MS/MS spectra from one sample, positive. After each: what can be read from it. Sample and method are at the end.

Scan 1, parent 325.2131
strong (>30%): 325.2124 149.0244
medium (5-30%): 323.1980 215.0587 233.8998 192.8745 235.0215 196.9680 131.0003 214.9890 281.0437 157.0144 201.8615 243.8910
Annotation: Ion formula C20H30NaO2+; adduct and structure open. Another ion of the same compound would help confirm this. Much of the strong signal is not assigned to this ion. RT 2.6 min.

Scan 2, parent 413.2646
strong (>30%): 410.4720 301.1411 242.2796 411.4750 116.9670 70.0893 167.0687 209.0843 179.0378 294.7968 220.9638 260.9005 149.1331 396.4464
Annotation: Ion formula probably C24H38NaO4+. Another ion of the same compound would help confirm this. RT 3.0 min.

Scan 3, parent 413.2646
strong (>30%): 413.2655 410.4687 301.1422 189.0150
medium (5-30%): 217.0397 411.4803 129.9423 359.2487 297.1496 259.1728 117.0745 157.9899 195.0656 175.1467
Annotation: Ion formula probably C24H38NaO4+. Another ion of the same compound would help confirm this. Much of the strong signal is not assigned to this ion. RT 3.1 min.

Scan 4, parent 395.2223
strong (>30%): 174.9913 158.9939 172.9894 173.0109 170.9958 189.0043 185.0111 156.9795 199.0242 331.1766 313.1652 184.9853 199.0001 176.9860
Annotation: Reads as metal adduct ion. A better scan would help confirm this. RT 3.1 min.

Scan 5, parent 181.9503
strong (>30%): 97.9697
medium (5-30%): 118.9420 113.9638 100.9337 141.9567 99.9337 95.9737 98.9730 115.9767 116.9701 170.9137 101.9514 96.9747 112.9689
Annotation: Reads as inorganic or metal-containing ion. RT 4.0 min.

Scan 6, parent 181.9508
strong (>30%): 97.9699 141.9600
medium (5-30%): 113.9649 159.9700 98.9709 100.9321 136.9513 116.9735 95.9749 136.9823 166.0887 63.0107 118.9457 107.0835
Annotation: Reads as inorganic or metal-containing ion. RT 4.1 min.

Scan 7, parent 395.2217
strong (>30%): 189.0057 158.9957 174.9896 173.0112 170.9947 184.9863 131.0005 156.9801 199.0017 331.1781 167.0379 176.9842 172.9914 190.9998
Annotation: Reads as metal adduct ion. A better scan would help confirm this. RT 7.1 min.

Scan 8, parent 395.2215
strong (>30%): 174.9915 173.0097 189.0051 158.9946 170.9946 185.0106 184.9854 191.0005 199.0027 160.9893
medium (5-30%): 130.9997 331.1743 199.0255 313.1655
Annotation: Reads as metal adduct ion. A better scan would help confirm this. RT 7.2 min.

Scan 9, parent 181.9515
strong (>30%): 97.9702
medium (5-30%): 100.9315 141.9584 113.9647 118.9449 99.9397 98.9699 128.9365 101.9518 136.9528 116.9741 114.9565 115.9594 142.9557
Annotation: Reads as inorganic or metal-containing ion. RT 8.0 min.

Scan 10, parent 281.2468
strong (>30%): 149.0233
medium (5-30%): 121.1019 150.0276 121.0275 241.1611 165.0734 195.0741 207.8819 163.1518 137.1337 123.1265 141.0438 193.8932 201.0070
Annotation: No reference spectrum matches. No formula scored well. Small ions: 137.1337 C10H17+, 121.1019 C9H13+. RT 10.7 min.

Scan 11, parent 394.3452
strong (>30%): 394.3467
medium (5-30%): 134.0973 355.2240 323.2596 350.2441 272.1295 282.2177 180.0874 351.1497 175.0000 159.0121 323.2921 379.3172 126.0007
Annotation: Ion formula probably C28H44N+. This spectrum alone may not be enough to confirm it. RT 10.9 min.

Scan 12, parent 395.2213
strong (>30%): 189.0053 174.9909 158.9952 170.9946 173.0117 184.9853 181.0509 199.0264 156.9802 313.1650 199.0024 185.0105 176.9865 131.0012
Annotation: Reads as metal adduct ion. A better scan would help confirm this. RT 11.2 min.

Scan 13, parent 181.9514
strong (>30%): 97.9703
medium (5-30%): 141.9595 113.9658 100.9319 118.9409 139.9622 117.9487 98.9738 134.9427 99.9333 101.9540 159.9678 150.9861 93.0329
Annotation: Reads as inorganic or metal-containing ion. RT 12.0 min.

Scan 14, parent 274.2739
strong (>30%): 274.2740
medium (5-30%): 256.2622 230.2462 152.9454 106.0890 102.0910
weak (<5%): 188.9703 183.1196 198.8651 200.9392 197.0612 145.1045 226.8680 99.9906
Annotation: Ion formula probably C16H36NO2+. RT 13.9 min.

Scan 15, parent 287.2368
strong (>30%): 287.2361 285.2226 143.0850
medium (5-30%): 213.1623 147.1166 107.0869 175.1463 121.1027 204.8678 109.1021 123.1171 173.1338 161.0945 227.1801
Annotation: Ion formula C20H31O+; adduct and structure open. RT 14.9 min.
Peaks:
- 107.0869 = C8H11+
- 109.1021 = C8H13+
- 121.1027 = C9H13+
- 123.1171 = C9H15+
- 143.0850 = C11H11+
- 147.1166 = C11H15+
- 161.0945 = C11H13O+
- 173.1338 = C13H17+
- 175.1463 = C13H19+
- 213.1623 = C16H21+ (C4H10O lost)
- 227.1801 = C17H23+ (C3H8O lost)
- 287.2361 = precursor

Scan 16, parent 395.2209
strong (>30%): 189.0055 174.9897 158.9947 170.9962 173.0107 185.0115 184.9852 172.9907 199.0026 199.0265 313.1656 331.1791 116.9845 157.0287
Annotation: Reads as metal adduct ion. A better scan would help confirm this. RT 15.2 min.

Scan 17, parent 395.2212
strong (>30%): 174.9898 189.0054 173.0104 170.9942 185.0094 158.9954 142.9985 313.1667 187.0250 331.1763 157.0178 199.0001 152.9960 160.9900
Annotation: Reads as metal adduct ion. A better scan would help confirm this. RT 15.2 min.

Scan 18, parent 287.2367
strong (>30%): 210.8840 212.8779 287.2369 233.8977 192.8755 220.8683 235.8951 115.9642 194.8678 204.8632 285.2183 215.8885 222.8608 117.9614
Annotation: Ion formula probably C20H31O+. Much of the strong signal is not assigned to this ion. RT 15.2 min.

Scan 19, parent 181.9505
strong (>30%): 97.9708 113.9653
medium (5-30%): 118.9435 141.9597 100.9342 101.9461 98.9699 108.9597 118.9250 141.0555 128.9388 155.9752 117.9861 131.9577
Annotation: Reads as inorganic or metal-containing ion. RT 15.9 min.

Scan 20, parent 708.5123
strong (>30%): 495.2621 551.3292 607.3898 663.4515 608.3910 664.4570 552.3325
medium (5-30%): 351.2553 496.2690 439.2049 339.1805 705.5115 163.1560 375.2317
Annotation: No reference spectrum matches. No formula scored well. Precursor loses C2H7N to 663.4515. Small ions: 163.1560 C6H19N4O+. RT 18.9 min.

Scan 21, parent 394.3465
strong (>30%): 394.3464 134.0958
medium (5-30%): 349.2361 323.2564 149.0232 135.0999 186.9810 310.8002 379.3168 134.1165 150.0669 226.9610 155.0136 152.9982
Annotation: Ion formula probably C28H44N+. A better scan would help confirm this. RT 18.9 min.

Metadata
Organism or sample type: Homo sapiens
Mass spectrometer: maXis
Study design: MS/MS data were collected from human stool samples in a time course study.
Method: maXis instrument, MS/MS
Material: stool
Data set: Human Stool Study from Human Stool
